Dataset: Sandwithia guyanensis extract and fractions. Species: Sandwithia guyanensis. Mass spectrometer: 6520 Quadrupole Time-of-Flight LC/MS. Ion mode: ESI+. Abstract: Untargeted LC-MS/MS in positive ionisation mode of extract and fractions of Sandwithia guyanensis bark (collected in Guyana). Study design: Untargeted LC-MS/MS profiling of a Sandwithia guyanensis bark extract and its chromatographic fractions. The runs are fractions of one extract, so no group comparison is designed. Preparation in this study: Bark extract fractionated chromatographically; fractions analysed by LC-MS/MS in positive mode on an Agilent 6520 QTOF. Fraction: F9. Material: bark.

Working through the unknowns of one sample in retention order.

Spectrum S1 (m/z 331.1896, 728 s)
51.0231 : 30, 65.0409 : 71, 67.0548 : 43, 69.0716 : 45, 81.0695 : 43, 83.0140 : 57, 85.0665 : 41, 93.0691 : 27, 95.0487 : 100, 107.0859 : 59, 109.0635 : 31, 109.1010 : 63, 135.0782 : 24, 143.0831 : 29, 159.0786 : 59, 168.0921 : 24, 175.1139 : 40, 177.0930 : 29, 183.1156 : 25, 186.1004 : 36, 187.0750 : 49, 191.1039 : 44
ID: Likely formula C20H26O4 ([M+H]+, ion C20H27O4+).

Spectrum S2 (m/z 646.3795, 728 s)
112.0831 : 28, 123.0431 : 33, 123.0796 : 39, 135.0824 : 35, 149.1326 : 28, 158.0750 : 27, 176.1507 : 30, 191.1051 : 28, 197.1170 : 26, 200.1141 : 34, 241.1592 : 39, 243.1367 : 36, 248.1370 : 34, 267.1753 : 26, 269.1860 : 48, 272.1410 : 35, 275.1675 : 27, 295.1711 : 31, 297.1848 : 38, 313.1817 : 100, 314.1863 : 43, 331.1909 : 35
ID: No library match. No formula scored well. Small ions: 149.1326 C11H17+.

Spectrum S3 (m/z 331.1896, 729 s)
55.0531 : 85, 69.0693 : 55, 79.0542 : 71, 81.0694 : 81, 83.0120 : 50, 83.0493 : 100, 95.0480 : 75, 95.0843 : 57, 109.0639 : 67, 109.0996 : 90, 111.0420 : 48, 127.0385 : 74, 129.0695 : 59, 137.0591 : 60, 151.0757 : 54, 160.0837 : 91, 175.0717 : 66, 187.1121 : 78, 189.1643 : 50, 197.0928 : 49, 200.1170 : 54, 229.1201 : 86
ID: Composition C20H27O4+; not identified further.

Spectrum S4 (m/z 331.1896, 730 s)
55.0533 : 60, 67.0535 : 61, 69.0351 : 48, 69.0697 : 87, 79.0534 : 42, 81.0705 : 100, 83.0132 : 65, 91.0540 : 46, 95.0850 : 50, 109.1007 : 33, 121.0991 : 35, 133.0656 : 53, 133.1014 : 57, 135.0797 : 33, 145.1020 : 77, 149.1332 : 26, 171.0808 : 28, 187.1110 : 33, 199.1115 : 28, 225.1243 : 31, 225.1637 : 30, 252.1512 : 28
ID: Likely formula C20H26O4 ([M+H]+, ion C20H27O4+). A better scan would help confirm this. (p = 0.72).
Assigned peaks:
55.0533: C4H7+
67.0535: C5H7+
69.0697: C5H9+
79.0534: C6H7+
81.0705: C6H9+
83.0132: C4H3O2+
91.0540: C7H7+
95.0850: C7H11+
109.1007: C8H13+
133.0656: C9H9O+ loss of C11H18O3
133.1014: C10H13+ loss of C10H14O4
135.0797: C9H11O+ loss of C11H16O3
145.1020: C11H13+ loss of C9H14O4
149.1332: C11H17+ loss of C9H10O4
171.0808: C12H11O+ loss of C8H16O3
187.1110: C13H15O+ loss of C7H12O3
199.1115: C14H15O+ loss of C6H12O3
225.1637: C17H21+ loss of C3H6O4
252.1512: C18H20O+•

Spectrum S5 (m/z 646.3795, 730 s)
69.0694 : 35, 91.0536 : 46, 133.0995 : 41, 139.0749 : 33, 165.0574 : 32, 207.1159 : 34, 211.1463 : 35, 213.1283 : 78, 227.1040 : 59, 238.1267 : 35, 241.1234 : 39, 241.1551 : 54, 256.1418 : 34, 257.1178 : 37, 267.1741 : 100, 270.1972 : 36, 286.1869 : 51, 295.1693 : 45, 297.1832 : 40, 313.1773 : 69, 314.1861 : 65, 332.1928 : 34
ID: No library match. No formula scored well. Small ions: 91.0536 C7H7+, 69.0694 C5H9+. Commonly read as 91.0536 (benzyl or tropylium), though other structures fit.

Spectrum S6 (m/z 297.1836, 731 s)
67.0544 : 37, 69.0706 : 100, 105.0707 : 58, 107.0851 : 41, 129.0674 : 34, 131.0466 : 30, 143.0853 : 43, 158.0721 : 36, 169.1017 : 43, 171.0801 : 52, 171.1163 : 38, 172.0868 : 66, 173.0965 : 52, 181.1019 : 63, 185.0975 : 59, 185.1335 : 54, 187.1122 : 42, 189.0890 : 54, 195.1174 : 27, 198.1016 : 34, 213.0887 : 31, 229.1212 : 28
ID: Tentative composition C20H25O2+. (p = 0.90).
Assigned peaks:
67.0544: C5H7+
69.0706: C5H9+
105.0707: C8H9+ loss of C12H16O2
107.0851: C8H11+ loss of C12H14O2
143.0853: C11H11+ loss of C9H14O2
158.0721: C11H10O+•
169.1017: C13H13+ loss of C7H12O2
171.0801: C12H11O+ loss of C8H14O
171.1163: C13H15+ loss of C7H10O2
173.0965: C12H13O+ loss of C8H12O
181.1019: C14H13+ loss of C6H12O2
185.1335: C14H17+ loss of C6H8O2
187.1122: C13H15O+ loss of C7H10O
195.1174: C15H15+ loss of C5H10O2

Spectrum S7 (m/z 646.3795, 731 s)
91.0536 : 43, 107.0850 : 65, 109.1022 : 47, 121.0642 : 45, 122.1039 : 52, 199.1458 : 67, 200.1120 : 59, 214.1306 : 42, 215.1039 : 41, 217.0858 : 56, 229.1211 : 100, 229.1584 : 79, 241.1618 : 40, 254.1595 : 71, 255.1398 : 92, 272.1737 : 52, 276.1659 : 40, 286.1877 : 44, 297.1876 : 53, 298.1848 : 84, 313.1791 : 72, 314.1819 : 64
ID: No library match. No formula scored well. Small ions: 107.0850 C8H11+, 91.0536 C7H7+. Commonly read as 91.0536 (benzyl or tropylium), though other structures fit.

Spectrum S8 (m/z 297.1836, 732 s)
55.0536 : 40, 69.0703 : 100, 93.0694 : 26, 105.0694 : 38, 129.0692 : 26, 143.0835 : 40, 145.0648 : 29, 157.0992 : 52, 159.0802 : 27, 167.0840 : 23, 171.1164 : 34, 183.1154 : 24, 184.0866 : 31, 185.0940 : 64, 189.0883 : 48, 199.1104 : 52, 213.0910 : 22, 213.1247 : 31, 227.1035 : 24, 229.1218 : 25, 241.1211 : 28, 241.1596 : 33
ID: Tentative composition C20H25O2+. A better scan would help confirm this.

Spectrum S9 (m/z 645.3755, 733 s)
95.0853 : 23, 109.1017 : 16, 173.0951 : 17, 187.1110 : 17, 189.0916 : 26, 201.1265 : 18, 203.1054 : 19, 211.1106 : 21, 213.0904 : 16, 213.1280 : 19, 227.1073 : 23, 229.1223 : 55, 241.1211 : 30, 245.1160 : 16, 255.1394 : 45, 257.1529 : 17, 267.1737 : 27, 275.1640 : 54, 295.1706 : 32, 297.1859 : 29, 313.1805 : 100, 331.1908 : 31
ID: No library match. No formula scored well. Small ions: 109.1017 C8H13+, 95.0853 C7H11+.

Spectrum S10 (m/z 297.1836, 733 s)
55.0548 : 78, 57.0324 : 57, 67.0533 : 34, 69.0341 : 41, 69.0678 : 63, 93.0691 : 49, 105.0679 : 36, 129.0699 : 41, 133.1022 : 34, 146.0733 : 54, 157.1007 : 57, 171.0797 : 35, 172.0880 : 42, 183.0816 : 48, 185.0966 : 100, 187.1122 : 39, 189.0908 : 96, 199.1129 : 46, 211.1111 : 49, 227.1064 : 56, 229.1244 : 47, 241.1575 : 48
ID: Tentative composition C20H25O2+. (p = 0.89).
Assigned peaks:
55.0548: C4H7+
67.0533: C5H7+
69.0341: C4H5O+
93.0691: C7H9+
129.0699: C10H9+ loss of C10H16O2
133.1022: C10H13+ loss of C10H12O2
146.0733: C10H10O+•
157.1007: C12H13+ loss of C8H12O2
171.0797: C12H11O+ loss of C8H14O
172.0880: C12H12O+•
185.0966: C13H13O+ loss of C7H12O
187.1122: C13H15O+ loss of C7H10O
189.0908: C12H13O2+ loss of C8H12
211.1111: C15H15O+ loss of C5H10O
227.1064: C15H15O2+ loss of C5H10

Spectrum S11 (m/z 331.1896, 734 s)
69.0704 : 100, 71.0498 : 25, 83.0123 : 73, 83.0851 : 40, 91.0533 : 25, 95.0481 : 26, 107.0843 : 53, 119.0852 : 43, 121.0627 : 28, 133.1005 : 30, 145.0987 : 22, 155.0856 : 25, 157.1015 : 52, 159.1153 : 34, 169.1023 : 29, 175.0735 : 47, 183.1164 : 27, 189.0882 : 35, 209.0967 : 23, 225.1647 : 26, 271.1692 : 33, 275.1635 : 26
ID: Likely formula C20H26O4 ([M+H]+, ion C20H27O4+). (p = 0.78).
Assigned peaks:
69.0704: C5H9+
71.0498: C4H7O+
83.0123: C4H3O2+
83.0851: C6H11+
91.0533: C7H7+
119.0852: C9H11+
133.1005: C10H13+ loss of C10H14O4
155.0856: C12H11+ loss of C8H16O4
157.1015: C12H13+ loss of C8H14O4
183.1164: C14H15+ loss of C6H12O4
225.1647: C17H21+ loss of C3H6O4
271.1692: C18H23O2+ loss of C2H4O2
275.1635: C17H23O3+ loss of C3H4O

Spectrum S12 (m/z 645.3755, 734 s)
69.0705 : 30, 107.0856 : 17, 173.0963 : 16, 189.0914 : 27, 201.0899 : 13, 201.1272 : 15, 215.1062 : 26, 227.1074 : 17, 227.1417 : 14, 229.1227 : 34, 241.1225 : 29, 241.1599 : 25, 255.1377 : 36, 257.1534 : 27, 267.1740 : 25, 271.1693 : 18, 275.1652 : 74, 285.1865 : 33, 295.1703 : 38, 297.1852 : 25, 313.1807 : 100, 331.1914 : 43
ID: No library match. Tentative formulas, best first: C40H53O7+ (95% of fragment height). If right, neutral C40H52O7, [M+H]+. Under C40H53O7+: assigned ions: 331.1914 C20H27O4+, 313.1807 C20H25O3+, 297.1852 C20H25O2+, 295.1703 C20H23O2+, 275.1652 C17H23O3+, 271.1693 C18H23O2+, 267.1740 C19H23O+, 257.1534 C17H21O2+, 255.1377 C17H19O2+, 241.1599 C17H21O+, 241.1225 C16H17O2+, 229.1227 C15H17O2+, 227.1074 C15H15O2+, 215.1062 C14H15O2+, 201.1272 C14H17O+, 189.0914 C12H13O2+, 173.0963 C12H13O+, 107.0856 C8H11+, 69.0705 C5H9+.

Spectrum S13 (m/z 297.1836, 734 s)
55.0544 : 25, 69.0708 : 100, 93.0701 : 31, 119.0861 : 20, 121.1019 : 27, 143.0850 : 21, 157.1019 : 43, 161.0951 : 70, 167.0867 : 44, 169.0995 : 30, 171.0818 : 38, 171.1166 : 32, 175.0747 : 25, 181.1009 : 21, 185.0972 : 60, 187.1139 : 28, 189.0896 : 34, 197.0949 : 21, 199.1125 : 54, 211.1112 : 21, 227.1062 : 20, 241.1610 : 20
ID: Tentative composition C20H25O2+. (p = 0.83).
Assigned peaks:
55.0544: C4H7+
69.0708: C5H9+
93.0701: C7H9+
119.0861: C9H11+ loss of C11H14O2
121.1019: C9H13+ loss of C11H12O2
143.0850: C11H11+ loss of C9H14O2
157.1019: C12H13+ loss of C8H12O2
171.1166: C13H15+ loss of C7H10O2
175.0747: C11H11O2+ loss of C9H14
181.1009: C14H13+ loss of C6H12O2
199.1125: C14H15O+ loss of C6H10O
211.1112: C15H15O+ loss of C5H10O
227.1062: C15H15O2+ loss of C5H10

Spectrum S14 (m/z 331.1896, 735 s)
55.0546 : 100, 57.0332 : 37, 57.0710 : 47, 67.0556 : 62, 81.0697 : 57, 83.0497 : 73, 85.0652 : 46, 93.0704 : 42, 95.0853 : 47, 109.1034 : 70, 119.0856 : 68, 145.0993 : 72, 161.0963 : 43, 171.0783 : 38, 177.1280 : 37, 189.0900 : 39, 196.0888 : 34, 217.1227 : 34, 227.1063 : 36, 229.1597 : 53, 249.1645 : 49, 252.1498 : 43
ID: Likely formula C20H26O4 ([M+H]+, ion C20H27O4+). (p = 0.79).
Assigned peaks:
55.0546: C4H7+
57.0332: C3H5O+
81.0697: C6H9+
83.0497: C5H7O+
85.0652: C5H9O+
93.0704: C7H9+
95.0853: C7H11+
119.0856: C9H11+
161.0963: C11H13O+ loss of C9H14O3
177.1280: C12H17O+ loss of C8H10O3
196.0888: C14H12O+•
217.1227: C14H17O2+ loss of C6H10O2
227.1063: C15H15O2+ loss of C5H12O2
229.1597: C16H21O+ loss of C4H6O3
249.1645: C19H21+ loss of CH6O4
Candidates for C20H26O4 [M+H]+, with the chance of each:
Jolkinolide B, CC1=C2C3OC34CCC3C(C)(C)CCCC3(C)C4C3OC23OC1=O (0.29)
17-hydroxyjolkinolide A, CC1(C)CCCC2(C)C1CCC13OC1C1=C(CO)C(=O)OC1=CC23 (0.03)
C=C(C=O)C1CC2(C)C(=CC1=O)CCC(OC(=O)C(C)=CC)C2C (0.03)
none of these (0.65)

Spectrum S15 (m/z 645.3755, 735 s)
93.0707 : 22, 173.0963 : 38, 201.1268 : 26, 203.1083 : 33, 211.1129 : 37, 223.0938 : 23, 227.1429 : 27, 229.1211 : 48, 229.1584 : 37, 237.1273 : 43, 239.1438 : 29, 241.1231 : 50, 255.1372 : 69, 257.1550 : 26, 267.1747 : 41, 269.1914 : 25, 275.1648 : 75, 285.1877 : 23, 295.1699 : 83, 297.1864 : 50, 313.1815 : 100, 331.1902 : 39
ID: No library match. No formula scored well.

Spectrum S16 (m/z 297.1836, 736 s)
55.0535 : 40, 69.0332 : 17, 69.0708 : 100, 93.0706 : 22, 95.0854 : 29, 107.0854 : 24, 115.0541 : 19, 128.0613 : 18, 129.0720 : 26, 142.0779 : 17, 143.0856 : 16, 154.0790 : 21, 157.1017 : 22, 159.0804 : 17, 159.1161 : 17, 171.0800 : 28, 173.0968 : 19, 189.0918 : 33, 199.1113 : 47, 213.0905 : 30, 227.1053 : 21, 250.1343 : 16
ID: Tentative composition C20H25O2+. (p = 0.84).
Assigned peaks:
55.0535: C4H7+
69.0332: C4H5O+
69.0708: C5H9+
93.0706: C7H9+
95.0854: C7H11+
107.0854: C8H11+ loss of C12H14O2
115.0541: C9H7+ loss of C11H18O2
128.0613: C10H8+•
142.0779: C11H10+•
143.0856: C11H11+ loss of C9H14O2
157.1017: C12H13+ loss of C8H12O2
159.0804: C11H11O+ loss of C9H14O
159.1161: C12H15+ loss of C8H10O2
171.0800: C12H11O+ loss of C8H14O
173.0968: C12H13O+ loss of C8H12O
189.0918: C12H13O2+ loss of C8H12
199.1113: C14H15O+ loss of C6H10O
213.0905: C14H13O2+ loss of C6H12
250.1343: C18H18O+•

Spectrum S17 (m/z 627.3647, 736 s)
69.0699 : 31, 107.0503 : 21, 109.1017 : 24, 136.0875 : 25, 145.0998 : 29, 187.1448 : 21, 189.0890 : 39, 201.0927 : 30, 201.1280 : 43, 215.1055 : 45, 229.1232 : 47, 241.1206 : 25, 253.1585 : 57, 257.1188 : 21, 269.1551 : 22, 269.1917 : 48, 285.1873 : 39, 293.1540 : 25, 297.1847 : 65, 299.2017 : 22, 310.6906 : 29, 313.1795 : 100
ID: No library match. No formula scored well. Small ions: 109.1017 C8H13+, 69.0699 C5H9+.

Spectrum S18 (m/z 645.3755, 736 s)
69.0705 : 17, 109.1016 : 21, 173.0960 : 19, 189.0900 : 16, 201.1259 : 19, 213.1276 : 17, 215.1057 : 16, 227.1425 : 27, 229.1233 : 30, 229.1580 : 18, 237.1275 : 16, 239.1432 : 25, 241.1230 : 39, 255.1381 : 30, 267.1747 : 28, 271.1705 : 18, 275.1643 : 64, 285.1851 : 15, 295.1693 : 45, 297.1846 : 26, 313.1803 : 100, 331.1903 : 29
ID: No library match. Tentative formulas, best first: C40H53O7+ (92% of fragment height). If right, neutral C40H52O7, [M+H]+. Under C40H53O7+: main product ions: 331.1903 C20H27O4+, 313.1803 C20H25O3+, 297.1846 C20H25O2+, 295.1693 C20H23O2+, 285.1851 C19H25O2+, 275.1643 C17H23O3+, 271.1705 C18H23O2+, 267.1747 C19H23O+, 255.1381 C17H19O2+, 241.1230 C16H17O2+, 239.1432 C17H19O+, 237.1275 C17H17O+, 229.1580 C16H21O+, 229.1233 C15H17O2+, 227.1425 C16H19O+, 213.1276 C15H17O+, 173.0960 C12H13O+, 109.1016 C8H13+, 69.0705 C5H9+.

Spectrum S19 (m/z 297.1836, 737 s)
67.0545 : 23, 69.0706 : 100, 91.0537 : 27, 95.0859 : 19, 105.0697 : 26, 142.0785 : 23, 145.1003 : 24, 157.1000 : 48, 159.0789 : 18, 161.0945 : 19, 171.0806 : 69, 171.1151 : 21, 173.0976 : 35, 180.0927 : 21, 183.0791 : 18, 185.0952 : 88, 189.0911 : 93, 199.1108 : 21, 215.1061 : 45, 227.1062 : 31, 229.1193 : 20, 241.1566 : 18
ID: Tentative composition C20H25O2+. (p = 0.88).
Assigned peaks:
67.0545: C5H7+
69.0706: C5H9+
91.0537: C7H7+
95.0859: C7H11+
105.0697: C8H9+ loss of C12H16O2
142.0785: C11H10+•
145.1003: C11H13+ loss of C9H12O2
171.0806: C12H11O+ loss of C8H14O
180.0927: C14H12+•
185.0952: C13H13O+ loss of C7H12O
189.0911: C12H13O2+ loss of C8H12
215.1061: C14H15O2+ loss of C6H10
227.1062: C15H15O2+ loss of C5H10

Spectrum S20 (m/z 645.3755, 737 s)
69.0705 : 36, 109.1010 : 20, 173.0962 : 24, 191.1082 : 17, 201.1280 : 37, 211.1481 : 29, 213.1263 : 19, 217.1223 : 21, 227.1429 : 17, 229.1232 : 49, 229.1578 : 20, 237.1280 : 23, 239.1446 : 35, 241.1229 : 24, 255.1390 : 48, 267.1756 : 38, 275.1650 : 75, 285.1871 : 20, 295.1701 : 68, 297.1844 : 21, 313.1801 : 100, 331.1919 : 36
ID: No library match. No formula scored well. Small ions: 109.1010 C8H13+, 69.0705 C5H9+.

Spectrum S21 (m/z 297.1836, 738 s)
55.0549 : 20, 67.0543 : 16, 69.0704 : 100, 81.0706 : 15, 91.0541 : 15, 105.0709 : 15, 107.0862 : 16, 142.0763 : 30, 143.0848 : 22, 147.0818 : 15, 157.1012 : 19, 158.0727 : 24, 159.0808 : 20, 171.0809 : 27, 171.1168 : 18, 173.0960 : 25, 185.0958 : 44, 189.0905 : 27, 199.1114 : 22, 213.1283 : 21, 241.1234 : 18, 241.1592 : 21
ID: Tentative composition C20H25O2+. (p = 0.88).
Assigned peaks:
55.0549: C4H7+
67.0543: C5H7+
69.0704: C5H9+
81.0706: C6H9+
91.0541: C7H7+
105.0709: C8H9+ loss of C12H16O2
107.0862: C8H11+ loss of C12H14O2
143.0848: C11H11+ loss of C9H14O2
157.1012: C12H13+ loss of C8H12O2
158.0727: C11H10O+•
159.0808: C11H11O+ loss of C9H14O
171.0809: C12H11O+ loss of C8H14O
171.1168: C13H15+ loss of C7H10O2
173.0960: C12H13O+ loss of C8H12O
185.0958: C13H13O+ loss of C7H12O
189.0905: C12H13O2+ loss of C8H12
199.1114: C14H15O+ loss of C6H10O
213.1283: C15H17O+ loss of C5H8O
241.1234: C16H17O2+ loss of C4H8
241.1592: C17H21O+ loss of C3H4O

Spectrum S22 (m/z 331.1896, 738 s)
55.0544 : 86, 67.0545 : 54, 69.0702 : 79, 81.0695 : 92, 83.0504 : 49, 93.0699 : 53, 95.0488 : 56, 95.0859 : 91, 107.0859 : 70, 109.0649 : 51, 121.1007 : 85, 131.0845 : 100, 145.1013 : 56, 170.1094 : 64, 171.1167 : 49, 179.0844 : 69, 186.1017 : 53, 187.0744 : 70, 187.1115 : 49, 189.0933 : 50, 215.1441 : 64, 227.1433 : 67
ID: Tentative composition C20H27O4+. (p = 0.81).
Assigned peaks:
55.0544: C4H7+
67.0545: C5H7+
69.0702: C5H9+
81.0695: C6H9+
93.0699: C7H9+
95.0488: C6H7O+
95.0859: C7H11+
107.0859: C8H11+
109.0649: C7H9O+
121.1007: C9H13+
145.1013: C11H13+ loss of C9H14O4
170.1094: C13H14+•
171.1167: C13H15+ loss of C7H12O4
187.1115: C13H15O+ loss of C7H12O3
215.1441: C15H19O+ loss of C5H8O3
227.1433: C16H19O+ loss of C4H8O3
